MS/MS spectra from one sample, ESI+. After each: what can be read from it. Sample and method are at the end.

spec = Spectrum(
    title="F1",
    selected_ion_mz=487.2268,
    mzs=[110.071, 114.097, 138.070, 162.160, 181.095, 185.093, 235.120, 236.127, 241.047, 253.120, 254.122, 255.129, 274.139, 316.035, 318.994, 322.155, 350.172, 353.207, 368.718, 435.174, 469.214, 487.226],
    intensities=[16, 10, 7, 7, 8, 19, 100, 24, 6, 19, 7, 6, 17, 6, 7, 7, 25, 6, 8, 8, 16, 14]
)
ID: Low-mass fragments fit 162.160 C7H20N3O+, 110.071 C5H8N3+. Retention 1.4 min.

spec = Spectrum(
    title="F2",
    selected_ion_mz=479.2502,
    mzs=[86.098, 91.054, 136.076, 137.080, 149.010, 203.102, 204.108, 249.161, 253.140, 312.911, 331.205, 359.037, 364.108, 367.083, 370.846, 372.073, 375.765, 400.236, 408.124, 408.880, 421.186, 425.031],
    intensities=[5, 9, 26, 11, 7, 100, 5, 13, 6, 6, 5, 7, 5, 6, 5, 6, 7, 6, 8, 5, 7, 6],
    label=["", "C7H7+", "C8H10NO+", "", "", "C8H15N2O4+", "", "C14H21N2O2+", "C9H21N2O6+", "", "", "", "", "", "", "", "", "", "", "", "", ""]
)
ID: Ion formula probably C23H35N4O7+. (p = 0.53). Retention 1.6 min.

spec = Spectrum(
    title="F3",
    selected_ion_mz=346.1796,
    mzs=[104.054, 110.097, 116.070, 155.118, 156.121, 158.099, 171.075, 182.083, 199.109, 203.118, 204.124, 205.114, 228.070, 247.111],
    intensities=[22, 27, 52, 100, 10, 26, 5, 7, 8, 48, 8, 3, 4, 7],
    label=["C4H10NS+", "C7H12N+", "C5H10NO2+", "C8H15N2O+", "", "C8H16NS+", "", "", "C9H15N2O3+", "C12H15N2O+", "", "", "C10H14NO3S+", "C10H19N2O3S+ loss of C5H9NO"]
)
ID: [M+H]+ of C15H27N3O4S; a weak lead is Val-Met-Pro, CSCCC(NC(=O)C(N)C(C)C)C(=O)N1CCCC1C(=O)O or something close to it. (p = 0.57). Retention 1.6 min.
Candidates for C15H27N3O4S [M+H]+, with the chance of each: 0.57 Val-Met-Pro, CSCCC(NC(=O)C(N)C(C)C)C(=O)N1CCCC1C(=O)O | 0.43 something else

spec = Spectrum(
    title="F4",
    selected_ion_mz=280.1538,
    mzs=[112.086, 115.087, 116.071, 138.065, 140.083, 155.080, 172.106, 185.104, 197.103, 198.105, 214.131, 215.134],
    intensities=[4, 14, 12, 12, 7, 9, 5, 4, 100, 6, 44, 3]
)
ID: Low-mass fragments fit 116.071 C5H10NO2+, 115.087 C5H11N2O+. Retention 1.4 min.

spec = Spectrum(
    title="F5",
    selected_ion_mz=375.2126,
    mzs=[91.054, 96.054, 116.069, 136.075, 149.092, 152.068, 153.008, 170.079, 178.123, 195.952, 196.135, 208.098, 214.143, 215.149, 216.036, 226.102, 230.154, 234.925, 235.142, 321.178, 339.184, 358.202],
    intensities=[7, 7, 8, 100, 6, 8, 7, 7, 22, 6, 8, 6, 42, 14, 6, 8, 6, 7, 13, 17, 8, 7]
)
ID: Low-mass fragments fit 149.092 C5H13N2O3+, 91.054 C7H7+. Retention 1.8 min.

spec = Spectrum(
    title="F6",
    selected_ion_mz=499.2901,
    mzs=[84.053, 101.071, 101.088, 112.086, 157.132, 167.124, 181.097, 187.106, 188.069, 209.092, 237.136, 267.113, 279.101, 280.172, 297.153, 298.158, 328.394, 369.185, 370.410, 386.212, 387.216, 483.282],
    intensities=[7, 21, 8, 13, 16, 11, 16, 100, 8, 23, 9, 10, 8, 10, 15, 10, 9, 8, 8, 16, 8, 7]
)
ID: Low-mass fragments fit 112.086 C5H10N3+, 101.071 C4H9N2O+. Retention 0.9 min.

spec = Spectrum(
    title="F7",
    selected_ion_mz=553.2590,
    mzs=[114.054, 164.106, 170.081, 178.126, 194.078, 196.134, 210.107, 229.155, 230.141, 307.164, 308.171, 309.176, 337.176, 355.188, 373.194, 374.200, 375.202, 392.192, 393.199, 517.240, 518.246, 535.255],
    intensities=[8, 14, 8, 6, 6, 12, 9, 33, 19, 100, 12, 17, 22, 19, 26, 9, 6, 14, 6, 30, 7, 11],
    label=["C5H8NO2+", "", "C8H12NO3+", "", "", "C11H18NO2+", "", "C11H21N2O3+", "C14H18N2O+•", "", "C13H26NO7+", "", "", "C17H27N2O6+", "", "", "C18H31O8+", "C17H30NO9+", "", "C23H37N2O11+ loss of 2 H2O", "", ""]
)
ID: Ion formula probably C23H41N2O13+. (p = 0.52). Retention 1.3 min.

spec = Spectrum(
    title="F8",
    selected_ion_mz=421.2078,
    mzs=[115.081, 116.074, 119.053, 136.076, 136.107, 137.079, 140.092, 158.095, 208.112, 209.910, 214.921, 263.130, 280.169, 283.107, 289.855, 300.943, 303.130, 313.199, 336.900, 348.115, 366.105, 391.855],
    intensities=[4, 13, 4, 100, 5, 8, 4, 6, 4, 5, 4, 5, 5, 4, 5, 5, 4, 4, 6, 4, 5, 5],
    label=["", "", "", "C8H10NO+", "", "", "", "", "C15H14N+", "", "", "", "C19H22NO+", "", "", "", "C11H19N4O6+", "", "", "", "", ""]
)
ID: Likely formula C20H28N4O6 ([M+H]+, ion C20H29N4O6+). This scan alone may not settle the call. (p = 0.93). Retention 1.6 min.
Candidates for C20H28N4O6 [M+H]+, with the chance of each: 0.12 CC(N)C(=O)NC(C)C(=O)NC(Cc1ccc(O)cc1)C(=O)N1CCCC1C(=O)O (in silico) | 0.88 something else

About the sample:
Species: Homo sapiens
MS platform: maXis
Study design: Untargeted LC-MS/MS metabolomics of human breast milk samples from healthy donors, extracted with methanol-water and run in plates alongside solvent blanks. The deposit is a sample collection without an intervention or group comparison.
Sample: material: breast milk; clinical group: healthy; extract: methanol-water (4:1); method: positive ESI, C18 RP-UPLC, maXis Impact, 5 uL injection
Tags: breast milk, GNPS, SEED CMI
